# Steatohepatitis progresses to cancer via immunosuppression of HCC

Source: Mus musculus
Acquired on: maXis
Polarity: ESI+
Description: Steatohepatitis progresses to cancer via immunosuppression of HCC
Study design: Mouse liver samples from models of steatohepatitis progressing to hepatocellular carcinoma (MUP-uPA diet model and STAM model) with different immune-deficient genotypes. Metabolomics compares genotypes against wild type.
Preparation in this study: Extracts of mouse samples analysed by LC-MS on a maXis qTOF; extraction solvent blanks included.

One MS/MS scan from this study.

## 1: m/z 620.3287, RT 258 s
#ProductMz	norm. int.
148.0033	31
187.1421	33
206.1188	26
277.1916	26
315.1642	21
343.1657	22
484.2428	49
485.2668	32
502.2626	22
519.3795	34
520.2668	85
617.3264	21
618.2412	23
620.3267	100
Unknown.
